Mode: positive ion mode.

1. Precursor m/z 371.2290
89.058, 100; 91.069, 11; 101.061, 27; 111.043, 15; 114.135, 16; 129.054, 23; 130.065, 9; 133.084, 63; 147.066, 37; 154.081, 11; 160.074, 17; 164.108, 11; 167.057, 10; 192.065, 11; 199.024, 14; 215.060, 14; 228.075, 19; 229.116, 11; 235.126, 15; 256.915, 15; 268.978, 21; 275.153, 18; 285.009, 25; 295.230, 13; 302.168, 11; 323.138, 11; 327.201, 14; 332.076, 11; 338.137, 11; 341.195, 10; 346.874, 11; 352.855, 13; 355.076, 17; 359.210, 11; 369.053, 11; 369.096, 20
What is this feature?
Ion formula probably C16H35O9+. A better scan would help confirm this. Much of the strong signal is not assigned to this ion. It comes off at 2.0 min.

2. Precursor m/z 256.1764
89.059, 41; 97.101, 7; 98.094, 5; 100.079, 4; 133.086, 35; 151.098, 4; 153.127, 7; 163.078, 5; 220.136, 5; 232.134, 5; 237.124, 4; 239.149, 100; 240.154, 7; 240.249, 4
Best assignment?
Ion formula probably C10H26NO6+. A better scan would help confirm this. It comes off at 2.1 min.
Annotated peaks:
89.059 C4H9O2+
97.101 C7H13+
133.086 C6H13O3+
239.149 C10H23O6+
Chance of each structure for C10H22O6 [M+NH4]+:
pentaethylene glycol, OCCOCCOCCOCCOCCO 0.14
other 0.86

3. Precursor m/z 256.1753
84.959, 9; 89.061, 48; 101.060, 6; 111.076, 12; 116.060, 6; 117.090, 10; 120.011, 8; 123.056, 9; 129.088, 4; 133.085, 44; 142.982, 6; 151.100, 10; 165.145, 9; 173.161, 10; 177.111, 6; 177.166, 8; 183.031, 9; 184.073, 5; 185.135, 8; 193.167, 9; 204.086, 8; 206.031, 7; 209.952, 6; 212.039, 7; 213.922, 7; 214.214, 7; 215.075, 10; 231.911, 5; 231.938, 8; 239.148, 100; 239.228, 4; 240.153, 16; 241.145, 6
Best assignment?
Ion formula probably C10H26NO6+. A better scan would help confirm this. It comes off at 2.1 min.

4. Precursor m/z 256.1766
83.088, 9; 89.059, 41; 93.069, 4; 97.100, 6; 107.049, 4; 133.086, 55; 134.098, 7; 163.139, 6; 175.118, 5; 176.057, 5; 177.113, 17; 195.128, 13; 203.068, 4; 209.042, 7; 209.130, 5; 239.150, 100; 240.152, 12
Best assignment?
Ion formula probably C10H26NO6+. A better scan would help confirm this. It comes off at 2.1 min.
Annotated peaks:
89.059 C4H9O2+
107.049 C7H7O+
133.086 C6H13O3+
177.113 C8H17O4+
239.150 C10H23O6+
Chance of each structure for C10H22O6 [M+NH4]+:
pentaethylene glycol, OCCOCCOCCOCCOCCO 0.14
other 0.86

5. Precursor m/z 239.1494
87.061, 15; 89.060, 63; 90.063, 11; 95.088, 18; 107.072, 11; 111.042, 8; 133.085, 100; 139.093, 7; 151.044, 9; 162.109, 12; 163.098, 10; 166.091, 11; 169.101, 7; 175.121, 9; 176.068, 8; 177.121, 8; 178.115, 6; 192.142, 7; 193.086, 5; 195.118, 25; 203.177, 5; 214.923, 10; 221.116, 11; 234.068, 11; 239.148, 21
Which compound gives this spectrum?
Tentatively pentaethylene glycol, OCCOCCOCCOCCOCCO (C10H22O6, [M+H]+). It comes off at 2.0 min.
Annotated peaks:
89.060 C4H9O2+
133.085 C6H13O3+
239.148 C10H23O6+ (precursor)
Chance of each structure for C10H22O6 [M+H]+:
pentaethylene glycol, OCCOCCOCCOCCOCCO 0.61
other 0.39

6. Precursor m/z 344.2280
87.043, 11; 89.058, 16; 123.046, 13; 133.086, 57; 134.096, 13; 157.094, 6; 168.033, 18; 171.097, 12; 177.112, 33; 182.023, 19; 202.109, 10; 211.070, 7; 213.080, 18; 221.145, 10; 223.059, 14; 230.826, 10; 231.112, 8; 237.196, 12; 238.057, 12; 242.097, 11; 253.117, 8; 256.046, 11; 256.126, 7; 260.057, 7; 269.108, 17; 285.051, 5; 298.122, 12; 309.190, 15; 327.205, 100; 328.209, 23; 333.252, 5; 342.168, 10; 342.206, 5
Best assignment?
Ion formula probably C14H34NO8+. It comes off at 2.1 min.

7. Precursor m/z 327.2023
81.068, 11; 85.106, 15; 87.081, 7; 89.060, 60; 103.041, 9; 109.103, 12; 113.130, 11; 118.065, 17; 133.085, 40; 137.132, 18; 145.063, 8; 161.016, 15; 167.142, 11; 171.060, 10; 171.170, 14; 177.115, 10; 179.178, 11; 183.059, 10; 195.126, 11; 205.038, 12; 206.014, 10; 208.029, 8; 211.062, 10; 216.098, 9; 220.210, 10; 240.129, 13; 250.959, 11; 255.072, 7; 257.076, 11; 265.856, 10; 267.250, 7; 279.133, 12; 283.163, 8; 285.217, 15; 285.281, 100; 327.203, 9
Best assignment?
Ion formula probably C14H31O8+. Much of the strong signal is not assigned to this ion. It comes off at 1.8 min.

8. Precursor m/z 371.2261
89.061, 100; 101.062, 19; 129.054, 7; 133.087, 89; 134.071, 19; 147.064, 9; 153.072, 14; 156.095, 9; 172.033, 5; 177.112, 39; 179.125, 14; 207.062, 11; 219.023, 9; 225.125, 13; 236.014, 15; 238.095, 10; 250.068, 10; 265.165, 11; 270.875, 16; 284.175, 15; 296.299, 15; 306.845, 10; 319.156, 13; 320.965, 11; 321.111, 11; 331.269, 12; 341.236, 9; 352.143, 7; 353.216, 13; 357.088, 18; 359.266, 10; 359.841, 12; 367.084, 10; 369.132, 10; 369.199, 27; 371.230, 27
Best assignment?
Ion formula probably C20H35O4S+. It comes off at 2.1 min.

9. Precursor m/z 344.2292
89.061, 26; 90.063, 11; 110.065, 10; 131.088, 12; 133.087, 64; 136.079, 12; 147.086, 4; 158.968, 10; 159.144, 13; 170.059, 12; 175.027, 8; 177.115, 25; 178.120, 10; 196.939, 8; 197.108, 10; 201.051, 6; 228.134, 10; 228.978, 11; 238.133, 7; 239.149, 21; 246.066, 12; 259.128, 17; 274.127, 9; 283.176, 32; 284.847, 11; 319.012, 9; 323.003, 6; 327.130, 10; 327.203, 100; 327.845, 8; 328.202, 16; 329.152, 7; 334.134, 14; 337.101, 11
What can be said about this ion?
Ion formula probably C14H34NO8+. It comes off at 2.1 min.
Annotated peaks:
133.087 C6H13O3+
177.115 C11H15NO+•
239.149 C10H23O6+
283.176 C12H27O7+
327.203 C14H31O8+

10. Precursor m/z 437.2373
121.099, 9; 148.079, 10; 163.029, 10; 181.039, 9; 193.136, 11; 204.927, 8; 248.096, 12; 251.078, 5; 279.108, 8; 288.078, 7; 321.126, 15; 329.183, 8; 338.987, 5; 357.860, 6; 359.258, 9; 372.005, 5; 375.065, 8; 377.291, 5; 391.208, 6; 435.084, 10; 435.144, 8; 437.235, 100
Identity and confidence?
Ion formula probably C18H38NaO10+. Another ion of the same compound would help confirm this. It comes off at 1.8 min.

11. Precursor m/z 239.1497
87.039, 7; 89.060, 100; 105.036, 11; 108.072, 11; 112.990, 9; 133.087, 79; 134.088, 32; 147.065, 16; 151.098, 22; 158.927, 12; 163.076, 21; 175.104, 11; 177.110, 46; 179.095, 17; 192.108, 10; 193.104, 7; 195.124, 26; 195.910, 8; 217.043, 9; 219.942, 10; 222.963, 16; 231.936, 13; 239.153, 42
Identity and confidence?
Ion formula C10H23O6+; adduct and structure open. A better scan would help confirm this. It comes off at 2.1 min.

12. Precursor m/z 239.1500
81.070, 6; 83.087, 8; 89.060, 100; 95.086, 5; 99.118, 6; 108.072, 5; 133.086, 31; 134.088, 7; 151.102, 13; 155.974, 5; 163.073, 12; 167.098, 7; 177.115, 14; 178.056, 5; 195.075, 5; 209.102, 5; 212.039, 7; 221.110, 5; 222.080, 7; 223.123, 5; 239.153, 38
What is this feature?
Ion formula probably C10H23O6+. It comes off at 2.1 min.
Annotated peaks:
81.070 C6H9+
83.087 C6H11+
89.060 C4H9O2+
95.086 C7H11+
99.118 C7H15+
133.086 C6H13O3+
209.102 C8H17O6+
Chance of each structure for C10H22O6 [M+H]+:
pentaethylene glycol, OCCOCCOCCOCCOCCO 0.44
other 0.56

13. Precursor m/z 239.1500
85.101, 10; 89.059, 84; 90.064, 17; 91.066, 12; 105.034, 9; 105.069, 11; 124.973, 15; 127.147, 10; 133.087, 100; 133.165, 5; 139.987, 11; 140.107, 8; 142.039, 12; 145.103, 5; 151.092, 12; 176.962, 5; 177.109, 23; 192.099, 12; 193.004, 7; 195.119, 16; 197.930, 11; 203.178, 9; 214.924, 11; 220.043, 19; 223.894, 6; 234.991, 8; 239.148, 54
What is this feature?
[M+H]+ of C10H22O6, probably pentaethylene glycol, OCCOCCOCCOCCOCCO. Likely class: Organooxygen compounds. A better scan would help confirm this. It comes off at 2.0 min.
Annotated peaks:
85.101 C6H13+
89.059 C4H9O2+ (piece *CCOCCO)
105.034 C7H5O+
133.087 C6H13O3+ (piece *CCOCCOCCO)
239.148 C10H23O6+ (precursor)
Chance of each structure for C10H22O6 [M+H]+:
pentaethylene glycol, OCCOCCOCCOCCOCCO 0.86
other 0.14

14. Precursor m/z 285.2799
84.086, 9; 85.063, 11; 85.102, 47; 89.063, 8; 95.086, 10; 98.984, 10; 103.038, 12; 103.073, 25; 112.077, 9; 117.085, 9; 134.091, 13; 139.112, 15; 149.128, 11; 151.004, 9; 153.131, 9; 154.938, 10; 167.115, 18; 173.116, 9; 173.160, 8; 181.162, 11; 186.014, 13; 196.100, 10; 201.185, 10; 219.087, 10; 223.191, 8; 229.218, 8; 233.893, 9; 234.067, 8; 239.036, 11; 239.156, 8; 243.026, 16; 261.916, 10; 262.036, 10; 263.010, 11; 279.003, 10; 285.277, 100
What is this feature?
Losses from the precursor: C4H8 to 229.218. By mass alone: 85.102 C6H13+. It comes off at 1.8 min.

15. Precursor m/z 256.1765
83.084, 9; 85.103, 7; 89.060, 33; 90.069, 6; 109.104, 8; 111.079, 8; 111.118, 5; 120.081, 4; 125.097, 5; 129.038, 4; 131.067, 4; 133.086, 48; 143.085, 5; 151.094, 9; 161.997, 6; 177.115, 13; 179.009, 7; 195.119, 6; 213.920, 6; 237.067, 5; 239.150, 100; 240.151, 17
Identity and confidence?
Ion formula probably C10H26NO6+. A better scan would help confirm this. It comes off at 2.1 min.
Annotated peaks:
89.060 C4H9O2+
120.081 C8H10N+
125.097 C8H13O+
133.086 C6H13O3+
239.150 C10H23O6+
Chance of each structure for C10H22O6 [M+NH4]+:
pentaethylene glycol, OCCOCCOCCOCCOCCO 0.14
other 0.86

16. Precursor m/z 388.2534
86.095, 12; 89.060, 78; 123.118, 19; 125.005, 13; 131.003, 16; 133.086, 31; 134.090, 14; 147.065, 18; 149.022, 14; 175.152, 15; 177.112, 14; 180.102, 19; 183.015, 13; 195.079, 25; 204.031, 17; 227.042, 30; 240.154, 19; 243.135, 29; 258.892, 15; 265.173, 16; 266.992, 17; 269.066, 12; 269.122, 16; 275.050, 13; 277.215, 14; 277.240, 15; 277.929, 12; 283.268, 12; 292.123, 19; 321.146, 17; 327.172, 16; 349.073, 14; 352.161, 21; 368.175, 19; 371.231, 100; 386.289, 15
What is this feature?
Ion formula probably C16H38NO9+. A better scan would help confirm this. Much of the strong signal is not assigned to this ion. It comes off at 1.9 min.

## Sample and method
Source: Homo sapiens
MS platform: maXis
Extract: 90% ethanol
Material: feces (swab extract)
Project: AMG 500 09202016
